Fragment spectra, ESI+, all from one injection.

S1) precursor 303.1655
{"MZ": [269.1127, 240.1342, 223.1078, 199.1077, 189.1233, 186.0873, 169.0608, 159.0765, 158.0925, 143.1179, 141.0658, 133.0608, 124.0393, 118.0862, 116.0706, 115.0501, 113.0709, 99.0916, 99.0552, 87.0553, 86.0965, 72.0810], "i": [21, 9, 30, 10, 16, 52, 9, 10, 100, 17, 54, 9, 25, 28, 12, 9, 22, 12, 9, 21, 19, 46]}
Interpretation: [M+H]+ of C12H22N4O5; a weak lead is Asn-Ala-Val, CC(NC(=O)C(N)CC(N)=O)C(=O)NC(C(=O)O)C(C)C or something close to it. Confidence 0.62. RT = 0.4 min.
Possible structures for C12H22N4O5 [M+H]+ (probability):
- Asn-Ala-Val, CC(NC(=O)C(N)CC(N)=O)C(=O)NC(C(=O)O)C(C)C, p=62%
- not listed, p=38%
Peak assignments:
- m/z 72.0810 C4H10N+
- m/z 86.0965 C5H12N+
- m/z 87.0553 C3H7N2O+
- m/z 99.0552 C4H7N2O+
- m/z 99.0916 C5H11N2+
- m/z 113.0709 C5H9N2O+
- m/z 115.0501 C4H7N2O2+
- m/z 116.0706 C5H10NO2+
- m/z 118.0862 C5H12NO2+
- m/z 124.0393 C6H6NO2+
- m/z 133.0608 C4H9N2O3+
- m/z 141.0658 C6H9N2O2+
- m/z 143.1179 C7H15N2O+
- m/z 158.0925 C6H12N3O2+
- m/z 159.0765 C6H11N2O3+
- m/z 169.0608 C7H9N2O3+
- m/z 186.0873 C7H12N3O3+
- m/z 189.1233 C8H17N2O3+
- m/z 199.1077 C9H15N2O3+
- m/z 223.1078 C11H15N2O3+ loss of CH8N2O2
- m/z 240.1342 C11H18N3O3+ loss of CH5NO2

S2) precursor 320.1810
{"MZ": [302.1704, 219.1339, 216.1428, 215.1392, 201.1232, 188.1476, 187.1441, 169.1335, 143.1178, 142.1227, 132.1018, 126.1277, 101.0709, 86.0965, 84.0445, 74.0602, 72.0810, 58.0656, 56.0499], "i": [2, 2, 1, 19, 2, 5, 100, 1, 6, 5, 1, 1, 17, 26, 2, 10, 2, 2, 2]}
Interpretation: Likely formula C13H25N3O6 ([M+H]+, ion C13H26N3O6+). Confidence 1.00. RT = 0.4 min.
Possible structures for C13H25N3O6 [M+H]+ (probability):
- Thr-Leu-Ser, CC(C)CC(NC(=O)C(N)C(C)O)C(=O)NC(CO)C(=O)O, p=6%
- Thr-Ile-Ser, CCC(C)C(NC(=O)C(N)C(C)O)C(=O)NC(CO)C(=O)O, p=4%
- not listed, p=90%
Peak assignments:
- m/z 74.0602 C3H8NO+
- m/z 86.0965 C5H12N+
- m/z 101.0709 C4H9N2O+
- m/z 142.1227 C8H16NO+
- m/z 143.1178 C7H15N2O+
- m/z 187.1441 C9H19N2O2+
- m/z 215.1392 C10H19N2O3+

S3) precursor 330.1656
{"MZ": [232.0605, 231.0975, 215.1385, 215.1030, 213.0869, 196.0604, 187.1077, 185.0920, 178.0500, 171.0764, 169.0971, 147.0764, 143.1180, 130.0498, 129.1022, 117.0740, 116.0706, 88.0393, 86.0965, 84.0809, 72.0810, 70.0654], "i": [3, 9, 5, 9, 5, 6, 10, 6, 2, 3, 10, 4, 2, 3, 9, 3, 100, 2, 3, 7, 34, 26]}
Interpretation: [M+H]+ of C14H23N3O6; probably Val-Asp-Pro, CC(C)C(N)C(=O)NC(CC(=O)O)C(=O)N1CCCC1C(=O)O or a near isomer. Likely class: Carboxylic acids and derivatives. Confidence 0.77. RT = 0.4 min.
Possible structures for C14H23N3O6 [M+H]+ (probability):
- Val-Asp-Pro, CC(C)C(N)C(=O)NC(CC(=O)O)C(=O)N1CCCC1C(=O)O, p=77%
- not listed, p=23%
Peak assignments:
- m/z 70.0654 C4H8N+
- m/z 72.0810 C4H10N+
- m/z 84.0809 C5H10N+
- m/z 116.0706 C5H10NO2+
- m/z 129.1022 C6H13N2O+
- m/z 147.0764 C5H11N2O3+
- m/z 169.0971 C8H13N2O2+
- m/z 185.0920 C8H13N2O3+
- m/z 187.1077 C8H15N2O3+
- m/z 196.0604 C9H10NO4+
- m/z 213.0869 C9H13N2O4+
- m/z 215.1030 C9H15N2O4+
- m/z 215.1385 C10H19N2O3+
- m/z 231.0975 C9H15N2O5+ loss of C5H9NO

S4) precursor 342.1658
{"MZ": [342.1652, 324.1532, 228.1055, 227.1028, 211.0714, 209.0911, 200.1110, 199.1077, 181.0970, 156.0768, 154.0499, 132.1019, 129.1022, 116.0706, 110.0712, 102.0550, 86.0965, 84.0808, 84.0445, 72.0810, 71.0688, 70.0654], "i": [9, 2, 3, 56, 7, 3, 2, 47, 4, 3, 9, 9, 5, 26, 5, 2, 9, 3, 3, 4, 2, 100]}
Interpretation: [M+H]+ of C15H23N3O6; probably Pro-Glu-Pro, O=C(O)CCC(NC(=O)C1CCCN1)C(=O)N1CCCC1C(=O)O or a near isomer. Confidence 0.73. RT = 0.4 min.
Possible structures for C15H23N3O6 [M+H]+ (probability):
- Pro-Glu-Pro, O=C(O)CCC(NC(=O)C1CCCN1)C(=O)N1CCCC1C(=O)O, p=73%
- not listed, p=27%
Peak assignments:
- m/z 70.0654 C4H8N+
- m/z 86.0965 C5H12N+
- m/z 110.0712 C5H8N3+
- m/z 116.0706 C5H10NO2+
- m/z 129.1022 C6H13N2O+
- m/z 132.1019 C6H14NO2+
- m/z 154.0499 C7H8NO3+
- m/z 199.1077 C9H15N2O3+
- m/z 211.0714 C9H11N2O4+
- m/z 227.1028 C10H15N2O4+
- m/z 342.1652 precursor

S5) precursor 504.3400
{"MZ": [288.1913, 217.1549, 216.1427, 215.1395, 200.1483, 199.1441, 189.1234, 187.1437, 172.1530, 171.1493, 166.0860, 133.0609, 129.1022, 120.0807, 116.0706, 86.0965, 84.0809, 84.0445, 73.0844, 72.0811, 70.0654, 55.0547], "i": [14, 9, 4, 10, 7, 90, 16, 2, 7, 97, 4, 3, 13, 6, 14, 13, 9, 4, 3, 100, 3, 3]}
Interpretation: By mass alone: 129.1022 C6H13N2O+, 120.0807 C8H10N+, 116.0706 C5H10NO2+, 86.0965 C5H12N+, 84.0809 C5H10N+, 72.0811 C4H10N+. No confident formula. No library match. RT = 0.5 min

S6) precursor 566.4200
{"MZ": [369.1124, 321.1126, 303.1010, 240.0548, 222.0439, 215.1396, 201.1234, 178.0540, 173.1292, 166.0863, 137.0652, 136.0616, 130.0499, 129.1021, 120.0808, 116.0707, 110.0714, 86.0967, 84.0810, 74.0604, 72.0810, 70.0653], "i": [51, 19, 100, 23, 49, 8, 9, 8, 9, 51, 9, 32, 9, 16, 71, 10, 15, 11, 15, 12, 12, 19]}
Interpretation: By mass alone: 130.0499 C5H8NO3+, 120.0808 C8H10N+, 116.0707 C5H10NO2+, 86.0967 C5H12N+, 84.0810 C5H10N+, 74.0604 C3H8NO+, 72.0810 C4H10N+, 70.0653 C4H8N+. No confident formula. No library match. RT = 0.5 min

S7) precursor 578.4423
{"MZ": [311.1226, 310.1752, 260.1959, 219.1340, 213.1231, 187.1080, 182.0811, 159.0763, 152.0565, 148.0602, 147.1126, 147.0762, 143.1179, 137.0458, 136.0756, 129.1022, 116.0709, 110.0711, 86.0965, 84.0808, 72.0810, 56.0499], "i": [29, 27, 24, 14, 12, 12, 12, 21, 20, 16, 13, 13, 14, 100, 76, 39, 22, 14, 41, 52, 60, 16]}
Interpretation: By mass alone: 159.0763 C6H11N2O3+, 147.1126 C6H15N2O2+, 147.0762 C5H11N2O3+, 143.1179 C7H15N2O+, 137.0458 C5H5N4O+, 116.0709 C5H10NO2+, 110.0711 C5H8N3+, 86.0965 C5H12N+, 84.0808 C5H10N+, 72.0810 C4H10N+, 56.0499 C3H6N+. No confident formula. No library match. RT = 0.4 min

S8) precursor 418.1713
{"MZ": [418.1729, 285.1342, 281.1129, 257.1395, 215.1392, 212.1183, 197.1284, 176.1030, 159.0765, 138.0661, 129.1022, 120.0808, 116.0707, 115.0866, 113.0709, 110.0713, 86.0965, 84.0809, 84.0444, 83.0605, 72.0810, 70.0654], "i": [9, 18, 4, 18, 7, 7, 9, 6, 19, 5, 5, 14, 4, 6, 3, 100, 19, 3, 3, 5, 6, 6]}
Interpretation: [M+H]+ of C19H23N5O6; a weak lead is NC(Cc1cnc[nH]1)C(=O)NC(Cc1ccccc1)C(=O)NC(CC(=O)O)C(=O)O or something close to it. Likely class: Polypeptides. Confidence 0.64. RT = 0.4 min.
Possible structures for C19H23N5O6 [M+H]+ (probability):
- NC(Cc1cnc[nH]1)C(=O)NC(Cc1ccccc1)C(=O)NC(CC(=O)O)C(=O)O, p=64%
- not listed, p=36%
Peak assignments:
- m/z 70.0654 C4H8N+
- m/z 72.0810 C4H10N+
- m/z 83.0605 C4H7N2+
- m/z 86.0965 C5H12N+
- m/z 110.0713 C5H8N3+
- m/z 115.0866 C5H11N2O+
- m/z 120.0808 C8H10N+
- m/z 129.1022 C6H13N2O+
- m/z 138.0661 C6H8N3O+
- m/z 159.0765 C6H11N2O3+
- m/z 176.1030 C6H14N3O3+
- m/z 197.1284 C10H17N2O2+
- m/z 212.1183 C13H14N3+
- m/z 215.1392 C10H19N2O3+
- m/z 418.1729 precursor

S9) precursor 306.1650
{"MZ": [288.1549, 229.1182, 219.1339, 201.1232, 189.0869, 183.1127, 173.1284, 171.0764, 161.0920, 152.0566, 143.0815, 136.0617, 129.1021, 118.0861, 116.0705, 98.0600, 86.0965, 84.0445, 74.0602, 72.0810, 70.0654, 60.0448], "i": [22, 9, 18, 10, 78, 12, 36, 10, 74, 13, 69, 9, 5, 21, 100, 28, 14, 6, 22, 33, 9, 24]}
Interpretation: [M+H]+ of C12H23N3O6; a weak lead is Ser-Thr-Val, CC(C)C(NC(=O)C(NC(=O)C(N)CO)C(C)O)C(=O)O or something close to it. Confidence 0.52. RT = 0.4 min.
Possible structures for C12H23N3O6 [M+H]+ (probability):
- Ser-Thr-Val, CC(C)C(NC(=O)C(NC(=O)C(N)CO)C(C)O)C(=O)O, p=36%
- not listed, p=64%
Peak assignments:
- m/z 60.0448 C2H6NO+
- m/z 70.0654 C4H8N+
- m/z 72.0810 C4H10N+
- m/z 74.0602 C3H8NO+
- m/z 84.0445 C4H6NO+
- m/z 86.0965 C5H12N+
- m/z 98.0600 C5H8NO+
- m/z 116.0705 C5H10NO2+
- m/z 118.0861 C5H12NO2+
- m/z 129.1021 C6H13N2O+
- m/z 143.0815 C6H11N2O2+
- m/z 161.0920 C6H13N2O3+
- m/z 171.0764 C7H11N2O3+
- m/z 173.1284 C8H17N2O2+
- m/z 183.1127 C9H15N2O2+
- m/z 189.0869 C7H13N2O4+
- m/z 201.1232 C9H17N2O3+
- m/z 219.1339 C9H19N2O4+ loss of C3H5NO2
- m/z 229.1182 C10H17N2O4+ loss of C2H7NO2
- m/z 288.1549 C12H22N3O5+ loss of H2O

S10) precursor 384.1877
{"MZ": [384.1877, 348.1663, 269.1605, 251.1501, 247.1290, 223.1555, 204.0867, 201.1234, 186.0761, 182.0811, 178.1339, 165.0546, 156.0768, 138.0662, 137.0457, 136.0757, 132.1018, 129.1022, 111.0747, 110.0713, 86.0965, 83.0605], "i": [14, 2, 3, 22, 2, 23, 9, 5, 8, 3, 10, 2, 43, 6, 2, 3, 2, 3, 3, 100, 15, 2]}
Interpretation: [M+H]+ of C16H25N5O6; a weak lead is CC(C)CC(NC(=O)C(N)Cc1cnc[nH]1)C(=O)NC(CC(=O)O)C(=O)O or something close to it. Confidence 0.52. RT = 0.4 min.
Possible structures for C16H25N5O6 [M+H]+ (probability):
- CC(C)CC(NC(=O)C(N)Cc1cnc[nH]1)C(=O)NC(CC(=O)O)C(=O)O, p=11%
- CCC(C)C(NC(=O)C(N)Cc1cnc[nH]1)C(=O)NC(CC(=O)O)C(=O)O, p=6%
- not listed, p=83%
Peak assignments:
- m/z 86.0965 C5H12N+
- m/z 110.0713 C5H8N3+
- m/z 138.0662 C6H8N3O+
- m/z 156.0768 C6H10N3O2+
- m/z 178.1339 C10H16N3+
- m/z 186.0761 C8H12NO4+
- m/z 201.1234 C9H17N2O3+
- m/z 204.0867 C8H14NO5+
- m/z 223.1555 C11H19N4O+
- m/z 384.1877 precursor

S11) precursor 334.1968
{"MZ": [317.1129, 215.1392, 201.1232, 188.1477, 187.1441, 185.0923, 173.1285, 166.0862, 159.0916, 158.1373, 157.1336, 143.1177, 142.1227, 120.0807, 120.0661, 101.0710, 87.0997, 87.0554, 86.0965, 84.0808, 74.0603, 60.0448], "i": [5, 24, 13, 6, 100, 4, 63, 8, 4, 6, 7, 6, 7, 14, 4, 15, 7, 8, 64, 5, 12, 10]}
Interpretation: [M+H]+ of C14H27N3O6; a weak lead is Leu-Thr-Thr, CC(C)CC(N)C(=O)NC(C(=O)NC(C(=O)O)C(C)O)C(C)O or something close to it. Confidence 0.51. RT = 0.5 min.
Possible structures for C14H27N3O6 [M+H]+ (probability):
- Leu-Thr-Thr, CC(C)CC(N)C(=O)NC(C(=O)NC(C(=O)O)C(C)O)C(C)O, p=28%
- Ile-Thr-Thr, CCC(C)C(N)C(=O)NC(C(=O)NC(C(=O)O)C(C)O)C(C)O, p=8%
- not listed, p=64%
Peak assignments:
- m/z 60.0448 C2H6NO+
- m/z 74.0603 C3H8NO+
- m/z 84.0808 C5H10N+
- m/z 86.0965 C5H12N+
- m/z 87.0554 C3H7N2O+
- m/z 101.0710 C4H9N2O+
- m/z 120.0661 C4H10NO3+
- m/z 120.0807 C8H10N+
- m/z 142.1227 C8H16NO+
- m/z 143.1177 C7H15N2O+
- m/z 157.1336 C8H17N2O+
- m/z 159.0916 C10H11N2+
- m/z 166.0862 C9H12NO2+
- m/z 173.1285 C8H17N2O2+
- m/z 185.0923 C8H13N2O3+
- m/z 187.1441 C9H19N2O2+
- m/z 201.1232 C9H17N2O3+
- m/z 215.1392 C10H19N2O3+

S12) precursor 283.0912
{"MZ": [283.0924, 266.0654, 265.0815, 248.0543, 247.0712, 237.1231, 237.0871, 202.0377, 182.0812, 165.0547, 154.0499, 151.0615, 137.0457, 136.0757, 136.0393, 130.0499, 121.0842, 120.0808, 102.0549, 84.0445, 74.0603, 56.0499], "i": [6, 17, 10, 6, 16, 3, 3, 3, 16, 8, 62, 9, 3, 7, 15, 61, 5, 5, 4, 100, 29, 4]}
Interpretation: Likely formula C12H14N2O6 ([M+H]+, ion C12H15N2O6+). Likely class: Carboxylic acids and derivatives. Confidence 0.96. RT = 0.5 min.
Possible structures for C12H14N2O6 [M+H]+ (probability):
- NC(CCC(=O)Nc1ccc(O)c(C(=O)O)c1)C(=O)O, p=6%
- NC(CCC(=O)Nc1cc(C(=O)O)ccc1O)C(=O)O (in silico), p=4%
- not listed, p=90%
Peak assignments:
- m/z 74.0603 C3H8NO+
- m/z 84.0445 C4H6NO+
- m/z 120.0808 C8H10N+
- m/z 130.0499 C5H8NO3+
- m/z 136.0393 C7H6NO2+
- m/z 136.0757 C8H10NO+
- m/z 154.0499 C7H8NO3+
- m/z 165.0547 C9H9O3+
- m/z 182.0812 C9H12NO3+
- m/z 247.0712 C12H11N2O4+ loss of 2 H2O
- m/z 248.0543 C12H10NO5+ loss of H2O + NH3
- m/z 265.0815 C12H13N2O5+ loss of H2O
- m/z 266.0654 C12H12NO6+ loss of NH3
- m/z 283.0924 precursor

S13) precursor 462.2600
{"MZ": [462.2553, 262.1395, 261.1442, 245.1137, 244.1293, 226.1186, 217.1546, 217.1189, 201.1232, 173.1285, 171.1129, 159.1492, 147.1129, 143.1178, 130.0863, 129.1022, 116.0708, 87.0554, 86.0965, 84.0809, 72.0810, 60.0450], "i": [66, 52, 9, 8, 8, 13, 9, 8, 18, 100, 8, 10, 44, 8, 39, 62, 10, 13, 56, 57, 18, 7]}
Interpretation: By mass alone: 171.1129 C8H15N2O2+, 159.1492 C8H19N2O+, 147.1129 C6H15N2O2+, 130.0863 C6H12NO2+, 129.1022 C6H13N2O+, 116.0708 C5H10NO2+, 87.0554 C3H7N2O+, 86.0965 C5H12N+, 84.0809 C5H10N+, 72.0810 C4H10N+, 60.0450 C2H6NO+. Formula candidates: C24H36N3O6+ (100% of fragment height). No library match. RT = 0.4 min

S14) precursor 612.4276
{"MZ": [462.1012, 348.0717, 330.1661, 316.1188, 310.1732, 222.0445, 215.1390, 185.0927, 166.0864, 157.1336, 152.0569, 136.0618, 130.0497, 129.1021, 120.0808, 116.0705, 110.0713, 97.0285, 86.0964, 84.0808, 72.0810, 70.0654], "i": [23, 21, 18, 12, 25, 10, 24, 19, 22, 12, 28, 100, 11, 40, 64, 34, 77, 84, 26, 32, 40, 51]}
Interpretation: By mass alone: 157.1336 C8H17N2O+, 136.0618 C5H6N5+, 130.0497 C5H8NO3+, 120.0808 C8H10N+, 116.0705 C5H10NO2+, 110.0713 C5H8N3+, 97.0285 C5H5O2+, 86.0964 C5H12N+, 84.0808 C5H10N+, 72.0810 C4H10N+, 70.0654 C4H8N+. No confident formula. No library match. RT = 0.5 min

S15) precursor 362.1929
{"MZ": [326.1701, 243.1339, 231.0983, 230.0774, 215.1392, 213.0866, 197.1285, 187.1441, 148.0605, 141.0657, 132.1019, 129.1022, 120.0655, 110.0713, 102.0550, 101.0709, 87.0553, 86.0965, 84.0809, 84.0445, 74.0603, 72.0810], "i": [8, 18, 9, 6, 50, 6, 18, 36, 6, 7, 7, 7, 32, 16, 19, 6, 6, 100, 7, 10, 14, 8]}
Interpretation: [M+H]+ of C15H27N3O7; a weak lead is Leu-Thr-Glu, CC(C)CC(N)C(=O)NC(C(=O)NC(CCC(=O)O)C(=O)O)C(C)O or something close to it. Confidence 0.51. RT = 0.5 min.
Possible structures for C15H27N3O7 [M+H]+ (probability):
- Leu-Glu-Thr, CC(C)CC(N)C(=O)NC(CCC(=O)O)C(=O)NC(C(=O)O)C(C)O, p=9%
- Ile-Glu-Thr, CCC(C)C(N)C(=O)NC(CCC(=O)O)C(=O)NC(C(=O)O)C(C)O, p=5%
- Leu-Thr-Glu, CC(C)CC(N)C(=O)NC(C(=O)NC(CCC(=O)O)C(=O)O)C(C)O, p=4%
- not listed, p=82%
Peak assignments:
- m/z 72.0810 C4H10N+
- m/z 74.0603 C3H8NO+
- m/z 84.0445 C4H6NO+
- m/z 84.0809 C5H10N+
- m/z 86.0965 C5H12N+
- m/z 87.0553 C3H7N2O+
- m/z 101.0709 C4H9N2O+
- m/z 102.0550 C4H8NO2+
- m/z 110.0713 C5H8N3+
- m/z 120.0655 C4H10NO3+
- m/z 129.1022 C6H13N2O+
- m/z 132.1019 C6H14NO2+
- m/z 141.0657 C6H9N2O2+
- m/z 148.0605 C5H10NO4+
- m/z 187.1441 C9H19N2O2+
- m/z 197.1285 C10H17N2O2+
- m/z 213.0866 C9H13N2O4+
- m/z 215.1392 C10H19N2O3+
- m/z 230.0774 C8H12N3O5+
- m/z 231.0983 C9H15N2O5+
- m/z 243.1339 C11H19N2O4+
- m/z 326.1701 C15H24N3O5+ loss of 2 H2O

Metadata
Species: Homo sapiens
Instrument: Q Exactive
Preparation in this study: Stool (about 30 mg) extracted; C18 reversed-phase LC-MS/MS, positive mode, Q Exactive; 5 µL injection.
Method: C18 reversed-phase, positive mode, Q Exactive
Material: feces
Clinical group: inflammatory bowel disease
Data set: SEED - Hyperbaric
Repository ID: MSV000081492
